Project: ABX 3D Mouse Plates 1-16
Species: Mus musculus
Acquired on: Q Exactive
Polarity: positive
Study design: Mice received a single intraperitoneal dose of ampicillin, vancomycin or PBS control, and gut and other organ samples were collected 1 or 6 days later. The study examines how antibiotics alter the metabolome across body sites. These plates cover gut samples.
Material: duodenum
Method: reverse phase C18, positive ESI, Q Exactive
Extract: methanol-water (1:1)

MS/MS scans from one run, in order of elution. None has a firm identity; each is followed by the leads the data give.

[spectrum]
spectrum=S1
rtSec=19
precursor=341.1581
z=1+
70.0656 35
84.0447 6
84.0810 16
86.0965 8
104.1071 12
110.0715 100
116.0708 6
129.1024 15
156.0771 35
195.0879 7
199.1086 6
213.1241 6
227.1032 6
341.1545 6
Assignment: By mass alone: 156.0771 C6H10N3O2+, 129.1024 C6H13N2O+, 116.0708 C5H10NO2+, 110.0715 C5H8N3+, 104.1071 C5H14NO+, 86.0965 C5H12N+, 84.0810 C5H10N+, 84.0447 C4H6NO+, 70.0656 C4H8N+. Possible markers: 110.0715 (histidine immonium), 84.0810 (lysine or pipecolate immonium), 70.0656 (proline immonium).

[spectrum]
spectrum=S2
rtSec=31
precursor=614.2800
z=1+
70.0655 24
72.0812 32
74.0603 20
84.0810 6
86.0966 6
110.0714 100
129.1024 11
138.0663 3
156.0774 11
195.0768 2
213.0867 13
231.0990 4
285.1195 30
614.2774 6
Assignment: Tentative composition C28H41N5NaO9+. This ion alone may not settle the call. Confidence 0.69.
Peak formulas, by exact mass: 70.0655 C4H8N+; 72.0812 C4H10N+; 74.0603 C3H8NO+; 84.0810 C5H10N+; 86.0966 C5H12N+; 110.0714 C5H8N3+; 129.1024 C6H13N2O+; 156.0774 C6H10N3O2+; 213.0867 C9H13N2O4+; 614.2774 precursor

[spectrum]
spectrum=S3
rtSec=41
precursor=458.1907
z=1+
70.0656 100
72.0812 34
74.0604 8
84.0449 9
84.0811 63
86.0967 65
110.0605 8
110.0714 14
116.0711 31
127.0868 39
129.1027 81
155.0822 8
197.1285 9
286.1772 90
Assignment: By mass alone: 155.0822 C7H11N2O2+, 129.1027 C6H13N2O+, 127.0868 C6H11N2O+, 116.0711 C5H10NO2+, 110.0714 C5H8N3+, 110.0605 C6H8NO+, 86.0967 C5H12N+, 84.0811 C5H10N+, 84.0449 C4H6NO+, 74.0604 C3H8NO+, 72.0812 C4H10N+, 70.0656 C4H8N+. Possible markers: 86.0967 (leucine or isoleucine immonium), 84.0811 (lysine or pipecolate immonium), 70.0656 (proline immonium).

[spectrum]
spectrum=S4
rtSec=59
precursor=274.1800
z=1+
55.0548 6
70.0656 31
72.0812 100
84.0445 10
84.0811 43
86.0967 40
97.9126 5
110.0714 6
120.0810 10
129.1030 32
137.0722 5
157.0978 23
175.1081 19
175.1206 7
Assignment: Tentative formulas, best first: C17H24NO2+ (60% of fragment height). The first would be C17H23NO2 as [M+H]+. If C17H24NO2+: main product ions: 120.0810 C8H10N+, 86.0967 C5H12N+, 84.0811 C5H10N+, 84.0445 C4H6NO+, 72.0812 C4H10N+, 70.0656 C4H8N+, 55.0548 C4H7+.

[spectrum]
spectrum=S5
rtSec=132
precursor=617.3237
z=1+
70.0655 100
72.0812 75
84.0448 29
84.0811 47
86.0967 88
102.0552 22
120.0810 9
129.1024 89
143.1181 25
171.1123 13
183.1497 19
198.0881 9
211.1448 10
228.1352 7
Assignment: Tentative formulas, best first: C24H49N4O14+ (94% of fragment height). By mass alone: 143.1181 C7H15N2O+, 129.1024 C6H13N2O+, 120.0810 C8H10N+, 102.0552 C4H8NO2+, 86.0967 C5H12N+, 84.0811 C5H10N+, 84.0448 C4H6NO+, 72.0812 C4H10N+, 70.0655 C4H8N+. Possible markers: 86.0967 (leucine or isoleucine immonium), 84.0811 (lysine or pipecolate immonium), 84.0448 (glutamate or glutamine fragment).

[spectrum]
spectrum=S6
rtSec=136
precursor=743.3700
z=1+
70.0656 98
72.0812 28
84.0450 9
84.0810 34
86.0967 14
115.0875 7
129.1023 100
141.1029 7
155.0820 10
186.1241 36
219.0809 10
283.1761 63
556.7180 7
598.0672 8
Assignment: By mass alone: 155.0820 C7H11N2O2+, 141.1029 C7H13N2O+, 129.1023 C6H13N2O+, 115.0875 C5H11N2O+, 86.0967 C5H12N+, 84.0810 C5H10N+, 84.0450 C4H6NO+, 72.0812 C4H10N+, 70.0656 C4H8N+. Possible markers: 84.0810 (lysine or pipecolate immonium), 70.0656 (proline immonium).

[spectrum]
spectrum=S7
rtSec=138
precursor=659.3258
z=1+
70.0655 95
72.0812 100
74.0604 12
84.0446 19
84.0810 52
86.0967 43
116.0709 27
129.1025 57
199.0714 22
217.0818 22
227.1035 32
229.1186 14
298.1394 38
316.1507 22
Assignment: By mass alone: 129.1025 C6H13N2O+, 116.0709 C5H10NO2+, 86.0967 C5H12N+, 84.0810 C5H10N+, 84.0446 C4H6NO+, 74.0604 C3H8NO+, 72.0812 C4H10N+, 70.0655 C4H8N+. Possible markers: 86.0967 (leucine or isoleucine immonium), 84.0810 (lysine or pipecolate immonium), 84.0446 (glutamate or glutamine fragment).

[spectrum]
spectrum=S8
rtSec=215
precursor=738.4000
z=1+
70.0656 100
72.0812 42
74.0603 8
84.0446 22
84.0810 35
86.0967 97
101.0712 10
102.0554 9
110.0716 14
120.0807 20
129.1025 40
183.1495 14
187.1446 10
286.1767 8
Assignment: By mass alone: 129.1025 C6H13N2O+, 120.0807 C8H10N+, 110.0716 C5H8N3+, 102.0554 C4H8NO2+, 101.0712 C4H9N2O+, 86.0967 C5H12N+, 84.0810 C5H10N+, 84.0446 C4H6NO+, 74.0603 C3H8NO+, 72.0812 C4H10N+, 70.0656 C4H8N+. Possible markers: 120.0807 (phenylalanine immonium), 86.0967 (leucine or isoleucine immonium), 84.0810 (lysine or pipecolate immonium).

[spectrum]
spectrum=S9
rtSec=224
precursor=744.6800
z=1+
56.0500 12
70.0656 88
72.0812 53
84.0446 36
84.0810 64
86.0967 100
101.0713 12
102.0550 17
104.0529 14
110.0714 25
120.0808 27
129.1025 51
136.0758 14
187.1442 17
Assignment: Tentative formulas, best first: C43H90N3O6+ (93% of fragment height). By mass alone: 136.0758 C8H10NO+, 129.1025 C6H13N2O+, 120.0808 C8H10N+, 110.0714 C5H8N3+, 102.0550 C4H8NO2+, 101.0713 C4H9N2O+, 86.0967 C5H12N+, 84.0810 C5H10N+, 84.0446 C4H6NO+, 72.0812 C4H10N+, 70.0656 C4H8N+, 56.0500 C3H6N+. Possible markers: 120.0808 (phenylalanine immonium), 110.0714 (histidine immonium), 86.0967 (leucine or isoleucine immonium).

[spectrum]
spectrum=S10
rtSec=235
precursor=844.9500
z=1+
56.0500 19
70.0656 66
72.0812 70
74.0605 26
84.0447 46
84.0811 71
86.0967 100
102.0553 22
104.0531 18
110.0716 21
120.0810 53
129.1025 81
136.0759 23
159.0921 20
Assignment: By mass alone: 159.0921 C10H11N2+, 136.0759 C8H10NO+, 129.1025 C6H13N2O+, 120.0810 C8H10N+, 110.0716 C5H8N3+, 102.0553 C4H8NO2+, 86.0967 C5H12N+, 84.0811 C5H10N+, 84.0447 C4H6NO+, 74.0605 C3H8NO+, 72.0812 C4H10N+, 70.0656 C4H8N+, 56.0500 C3H6N+. Possible markers: 159.0921 (tryptophan immonium), 136.0759 (tyrosine immonium), 120.0810 (phenylalanine immonium).

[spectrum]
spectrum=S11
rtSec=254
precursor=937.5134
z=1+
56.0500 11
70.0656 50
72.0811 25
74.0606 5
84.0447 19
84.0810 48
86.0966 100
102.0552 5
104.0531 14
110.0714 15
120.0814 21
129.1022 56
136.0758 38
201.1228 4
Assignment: By mass alone: 136.0758 C8H10NO+, 120.0814 C8H10N+, 110.0714 C5H8N3+, 102.0552 C4H8NO2+, 86.0966 C5H12N+, 84.0810 C5H10N+, 84.0447 C4H6NO+, 74.0606 C3H8NO+, 72.0811 C4H10N+, 70.0656 C4H8N+, 56.0500 C3H6N+. Possible markers: 136.0758 (tyrosine immonium), 120.0814 (phenylalanine immonium), 110.0714 (histidine immonium).

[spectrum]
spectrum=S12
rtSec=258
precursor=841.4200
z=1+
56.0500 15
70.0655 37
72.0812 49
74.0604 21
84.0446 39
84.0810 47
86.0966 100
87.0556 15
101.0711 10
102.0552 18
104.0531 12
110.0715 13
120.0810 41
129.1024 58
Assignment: By mass alone: 129.1024 C6H13N2O+, 120.0810 C8H10N+, 110.0715 C5H8N3+, 102.0552 C4H8NO2+, 101.0711 C4H9N2O+, 87.0556 C3H7N2O+, 86.0966 C5H12N+, 84.0810 C5H10N+, 84.0446 C4H6NO+, 74.0604 C3H8NO+, 72.0812 C4H10N+, 70.0655 C4H8N+, 56.0500 C3H6N+. Possible markers: 120.0810 (phenylalanine immonium), 86.0966 (leucine or isoleucine immonium), 84.0810 (lysine or pipecolate immonium).

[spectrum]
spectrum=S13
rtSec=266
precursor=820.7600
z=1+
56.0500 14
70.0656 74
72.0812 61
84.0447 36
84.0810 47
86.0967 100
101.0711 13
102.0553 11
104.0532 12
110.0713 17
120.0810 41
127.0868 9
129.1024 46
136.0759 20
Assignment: By mass alone: 136.0759 C8H10NO+, 129.1024 C6H13N2O+, 127.0868 C6H11N2O+, 120.0810 C8H10N+, 110.0713 C5H8N3+, 102.0553 C4H8NO2+, 101.0711 C4H9N2O+, 86.0967 C5H12N+, 84.0810 C5H10N+, 84.0447 C4H6NO+, 72.0812 C4H10N+, 70.0656 C4H8N+, 56.0500 C3H6N+. Possible markers: 136.0759 (tyrosine immonium), 120.0810 (phenylalanine immonium), 110.0713 (histidine immonium).

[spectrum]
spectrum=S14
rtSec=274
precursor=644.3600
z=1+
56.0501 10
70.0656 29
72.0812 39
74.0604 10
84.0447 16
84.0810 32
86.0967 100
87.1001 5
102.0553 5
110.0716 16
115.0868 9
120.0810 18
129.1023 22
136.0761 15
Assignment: Tentative composition C28H50N7O10+. The call may need more than this one scan. Confidence 0.68.
Peak formulas, by exact mass: 56.0501 C3H6N+; 70.0656 C4H8N+; 72.0812 C4H10N+; 74.0604 C3H8NO+; 84.0447 C4H6NO+; 84.0810 C5H10N+; 86.0967 C5H12N+; 102.0553 C4H8NO2+; 110.0716 C5H8N3+; 115.0868 C5H11N2O+; 120.0810 C8H10N+; 129.1023 C6H13N2O+; 136.0761 C8H10NO+

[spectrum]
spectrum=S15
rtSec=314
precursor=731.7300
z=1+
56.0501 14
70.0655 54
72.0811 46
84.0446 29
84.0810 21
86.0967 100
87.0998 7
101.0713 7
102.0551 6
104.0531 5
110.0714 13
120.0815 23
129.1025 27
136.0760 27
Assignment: By mass alone: 136.0760 C8H10NO+, 129.1025 C6H13N2O+, 120.0815 C8H10N+, 110.0714 C5H8N3+, 102.0551 C4H8NO2+, 101.0713 C4H9N2O+, 86.0967 C5H12N+, 84.0810 C5H10N+, 84.0446 C4H6NO+, 72.0811 C4H10N+, 70.0655 C4H8N+, 56.0501 C3H6N+. Possible markers: 136.0760 (tyrosine immonium), 120.0815 (phenylalanine immonium), 84.0810 (lysine or pipecolate immonium).

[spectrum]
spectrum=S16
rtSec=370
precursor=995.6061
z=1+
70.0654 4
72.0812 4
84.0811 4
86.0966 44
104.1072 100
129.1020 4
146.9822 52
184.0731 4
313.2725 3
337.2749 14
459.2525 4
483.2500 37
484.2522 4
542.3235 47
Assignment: By mass alone: 104.1072 C5H14NO+, 86.0966 C5H12N+. Possible markers: 104.1072 (choline).

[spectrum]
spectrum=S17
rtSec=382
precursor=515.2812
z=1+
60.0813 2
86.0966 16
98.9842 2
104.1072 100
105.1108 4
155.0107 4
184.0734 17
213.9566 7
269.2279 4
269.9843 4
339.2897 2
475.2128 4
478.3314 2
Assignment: By mass alone: 104.1072 C5H14NO+, 86.0966 C5H12N+. Possible markers: 104.1072 (choline).

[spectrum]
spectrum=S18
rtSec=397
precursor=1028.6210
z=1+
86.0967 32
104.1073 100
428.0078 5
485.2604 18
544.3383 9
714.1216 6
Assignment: By mass alone: 104.1073 C5H14NO+, 86.0967 C5H12N+. Possible markers: 104.1073 (choline), 86.0967 (leucine or isoleucine immonium).

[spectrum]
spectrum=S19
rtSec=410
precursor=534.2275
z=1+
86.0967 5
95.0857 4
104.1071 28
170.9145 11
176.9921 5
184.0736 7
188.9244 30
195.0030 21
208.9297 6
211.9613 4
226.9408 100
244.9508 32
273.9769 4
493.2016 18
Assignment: By mass alone: 104.1071 C5H14NO+, 86.0967 C5H12N+. Possible markers: 104.1071 (choline).

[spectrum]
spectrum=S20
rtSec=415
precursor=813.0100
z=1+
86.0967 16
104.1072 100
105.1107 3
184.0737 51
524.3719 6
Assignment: By mass alone: 104.1072 C5H14NO+, 86.0967 C5H12N+. Possible markers: 104.1072 (choline).
